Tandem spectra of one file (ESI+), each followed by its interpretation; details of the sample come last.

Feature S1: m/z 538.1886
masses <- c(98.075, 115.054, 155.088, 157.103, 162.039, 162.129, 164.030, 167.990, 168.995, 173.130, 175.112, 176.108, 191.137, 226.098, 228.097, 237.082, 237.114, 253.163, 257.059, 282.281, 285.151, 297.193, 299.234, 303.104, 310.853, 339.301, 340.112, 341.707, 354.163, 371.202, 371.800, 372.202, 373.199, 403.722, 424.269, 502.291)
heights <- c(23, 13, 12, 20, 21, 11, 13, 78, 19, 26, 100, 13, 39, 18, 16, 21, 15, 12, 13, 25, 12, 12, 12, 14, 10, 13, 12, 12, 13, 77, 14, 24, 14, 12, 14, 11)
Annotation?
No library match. Formula: undetermined. By mass alone: 162.129 C11H16N+, 115.054 C9H7+. It comes off at 8.6 min.

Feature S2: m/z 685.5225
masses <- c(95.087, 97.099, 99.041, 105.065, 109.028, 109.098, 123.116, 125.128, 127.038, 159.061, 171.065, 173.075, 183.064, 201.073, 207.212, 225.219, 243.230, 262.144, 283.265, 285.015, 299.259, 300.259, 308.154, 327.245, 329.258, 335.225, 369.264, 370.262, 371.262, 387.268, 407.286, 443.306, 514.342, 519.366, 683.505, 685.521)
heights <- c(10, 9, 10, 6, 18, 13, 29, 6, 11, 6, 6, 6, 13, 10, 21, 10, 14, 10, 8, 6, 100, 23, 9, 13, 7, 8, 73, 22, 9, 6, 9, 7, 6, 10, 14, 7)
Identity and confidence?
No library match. Formula: undetermined. By mass alone: 95.087 C7H11+. It comes off at 8.9 min.

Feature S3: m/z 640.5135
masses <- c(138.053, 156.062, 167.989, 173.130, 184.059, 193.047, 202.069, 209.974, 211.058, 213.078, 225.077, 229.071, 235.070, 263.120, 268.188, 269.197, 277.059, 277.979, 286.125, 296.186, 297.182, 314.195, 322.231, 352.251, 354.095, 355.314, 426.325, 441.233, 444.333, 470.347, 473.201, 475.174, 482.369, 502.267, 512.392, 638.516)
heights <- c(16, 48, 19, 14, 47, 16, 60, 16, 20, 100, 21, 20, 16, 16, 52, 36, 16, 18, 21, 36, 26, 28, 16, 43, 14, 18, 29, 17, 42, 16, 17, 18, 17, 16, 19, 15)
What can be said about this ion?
Tentative composition C37H70NO7+. Confidence 0.86. It comes off at 9.4 min.
Peak assignments: m/z 211.058 C10H11O5+; m/z 225.077 C11H13O5+; m/z 229.071 C10H13O6+; m/z 296.186 C16H26NO4+; m/z 297.182 C20H25O2+; m/z 314.195 C16H28NO5+; m/z 352.251 C20H34NO4+; m/z 444.333 C24H46NO6+ (C13H24O lost); m/z 470.347 C26H48NO6+ (C11H22O lost); m/z 512.392 C29H54NO6+ (C8H16O lost)

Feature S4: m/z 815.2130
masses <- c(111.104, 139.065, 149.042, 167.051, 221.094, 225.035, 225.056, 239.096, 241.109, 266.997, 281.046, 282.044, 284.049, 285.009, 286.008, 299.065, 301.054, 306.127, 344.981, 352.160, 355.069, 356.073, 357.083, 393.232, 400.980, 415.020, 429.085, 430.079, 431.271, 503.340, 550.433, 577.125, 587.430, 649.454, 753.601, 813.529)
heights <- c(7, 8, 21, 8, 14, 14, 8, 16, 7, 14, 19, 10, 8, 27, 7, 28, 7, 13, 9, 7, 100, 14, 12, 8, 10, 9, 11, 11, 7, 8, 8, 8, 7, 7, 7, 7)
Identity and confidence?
Likely siloxane background ion. A better scan would help confirm this. Confidence 0.93. It comes off at 9.5 min.

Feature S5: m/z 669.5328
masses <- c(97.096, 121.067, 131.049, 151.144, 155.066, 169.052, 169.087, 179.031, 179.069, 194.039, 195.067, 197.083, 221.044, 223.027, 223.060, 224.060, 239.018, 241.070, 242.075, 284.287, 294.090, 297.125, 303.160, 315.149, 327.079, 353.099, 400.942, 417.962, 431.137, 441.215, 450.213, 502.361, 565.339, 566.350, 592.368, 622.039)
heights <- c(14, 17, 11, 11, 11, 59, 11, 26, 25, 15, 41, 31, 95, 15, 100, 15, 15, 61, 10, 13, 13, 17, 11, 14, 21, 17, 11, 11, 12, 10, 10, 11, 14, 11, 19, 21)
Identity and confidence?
Tentative composition C39H73O8+. A better scan would help confirm this. It comes off at 10.0 min.

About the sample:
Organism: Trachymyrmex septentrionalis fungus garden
Instrument: maXis
Preparation in this study: Fungus gardens extracted with dichloromethane:methanol 2:1; UltiMate 3000 UPLC, Kinetex C18 1.7 um 50x2.1 mm column, maXis Q-TOF, ESI positive.
Material: fungus garden
Latitude and longitude as deposited: 34.39 N, 79.00 W
Method: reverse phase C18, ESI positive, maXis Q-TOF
Extract: dichloromethane-methanol 2:1
Dataset: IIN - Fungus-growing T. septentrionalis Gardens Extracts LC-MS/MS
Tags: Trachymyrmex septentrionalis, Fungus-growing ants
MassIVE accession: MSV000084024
